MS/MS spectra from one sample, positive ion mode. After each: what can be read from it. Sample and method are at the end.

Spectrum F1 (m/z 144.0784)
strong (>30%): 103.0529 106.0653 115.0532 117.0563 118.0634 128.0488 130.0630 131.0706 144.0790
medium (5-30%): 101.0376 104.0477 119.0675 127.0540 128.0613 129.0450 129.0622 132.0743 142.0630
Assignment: Tentative composition C10H10N+. A better scan would help confirm this. Observed at 169 s.
Peaks:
m/z 101.0376 C8H5+ loss of C2H5N
m/z 103.0529 C8H7+ loss of C2H3N
m/z 104.0477 C7H6N+ loss of C3H4
m/z 106.0653 C7H8N+ loss of C3H2
m/z 115.0532 C9H7+ loss of CH3N
m/z 118.0634 C8H8N+ loss of C2H2
m/z 127.0540 C10H7+ loss of NH3
m/z 128.0488 C9H6N+ loss of CH4
m/z 130.0630 C9H8N+ loss of CH2
m/z 144.0790 precursor

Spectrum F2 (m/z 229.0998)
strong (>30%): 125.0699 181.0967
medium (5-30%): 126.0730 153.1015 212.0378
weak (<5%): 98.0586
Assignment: [M+H]+ of C10H16N2O2S; a weak lead is cyclo(methionylpropyl), CSCCC1NC(=O)C2CCCN2C1=O or something close to it. Observed at 197 s.
Peaks:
m/z 98.0586 C5H8NO+
m/z 125.0699 C6H9N2O+
m/z 153.1015 C8H13N2O+ loss of C2H4OS
m/z 181.0967 C9H13N2O2+ loss of CH4S
Candidates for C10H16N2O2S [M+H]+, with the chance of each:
cyclo(methionylpropyl), CSCCC1NC(=O)C2CCCN2C1=O: 56%
none of these: 44%

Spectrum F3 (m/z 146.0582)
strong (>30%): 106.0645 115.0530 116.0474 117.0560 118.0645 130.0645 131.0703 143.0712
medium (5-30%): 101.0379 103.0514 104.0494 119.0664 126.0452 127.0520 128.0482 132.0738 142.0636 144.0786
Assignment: Ion formula C9H8NO+; adduct and structure open. Possibly formed in the source. Observed at 180 s.

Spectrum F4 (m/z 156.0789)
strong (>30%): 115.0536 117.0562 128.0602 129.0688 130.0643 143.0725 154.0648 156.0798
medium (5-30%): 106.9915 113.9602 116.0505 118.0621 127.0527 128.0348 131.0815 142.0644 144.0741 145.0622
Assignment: Tentative composition C11H10N+. A better scan would help confirm this. Observed at 168 s.
Peaks:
m/z 115.0536 C9H7+ loss of C2H3N
m/z 116.0505 C8H6N+ loss of C3H4
m/z 127.0527 C10H7+ loss of CH3N
m/z 129.0688 C10H9+ loss of HCN
m/z 130.0643 C9H8N+ loss of C2H2
m/z 142.0644 C10H8N+ loss of CH2
m/z 156.0798 precursor

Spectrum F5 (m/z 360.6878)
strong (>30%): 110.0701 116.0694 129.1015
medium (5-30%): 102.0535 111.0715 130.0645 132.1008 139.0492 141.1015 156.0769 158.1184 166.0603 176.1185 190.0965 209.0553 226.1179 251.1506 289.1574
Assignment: Small ions: 158.1184 C8H16NO2+, 116.0694 C5H10NO2+, 102.0535 C4H8NO2+. Observed at 197 s.

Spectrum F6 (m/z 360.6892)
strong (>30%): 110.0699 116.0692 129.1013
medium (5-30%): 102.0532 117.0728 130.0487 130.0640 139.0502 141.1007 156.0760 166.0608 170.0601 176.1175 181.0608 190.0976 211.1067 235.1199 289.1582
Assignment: Small ions: 116.0692 C5H10NO2+, 102.0532 C4H8NO2+. Observed at 196 s.

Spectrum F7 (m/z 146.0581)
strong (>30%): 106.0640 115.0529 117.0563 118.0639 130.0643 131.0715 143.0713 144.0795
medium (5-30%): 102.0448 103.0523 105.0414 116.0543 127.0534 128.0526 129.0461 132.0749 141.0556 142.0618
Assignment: Ion formula C9H8NO+; adduct and structure open. Possibly formed in the source. Observed at 178 s.

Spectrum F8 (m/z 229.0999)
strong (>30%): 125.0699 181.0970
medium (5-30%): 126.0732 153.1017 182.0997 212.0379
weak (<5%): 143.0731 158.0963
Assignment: [M+H]+ of C10H16N2O2S; a weak lead is cyclo(methionylpropyl), CSCCC1NC(=O)C2CCCN2C1=O or something close to it. Observed at 195 s.
Peaks:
m/z 125.0699 C6H9N2O+
m/z 153.1017 C8H13N2O+ loss of C2H4OS
m/z 181.0970 C9H13N2O2+ loss of CH4S
Candidates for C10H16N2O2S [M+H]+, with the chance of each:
cyclo(methionylpropyl), CSCCC1NC(=O)C2CCCN2C1=O: 56%
none of these: 44%

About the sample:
Source: Photorhabdus or Xenorhabdus
MS platform: impact
Preparation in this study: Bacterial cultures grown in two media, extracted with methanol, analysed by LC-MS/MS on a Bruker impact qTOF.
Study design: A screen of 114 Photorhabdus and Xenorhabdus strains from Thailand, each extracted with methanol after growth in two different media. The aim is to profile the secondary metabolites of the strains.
Method: Bruker impact qTOF LC-MS/MS
Material: bacterial culture extract
Extract: methanol
Project: PhotoXeno Thai screen
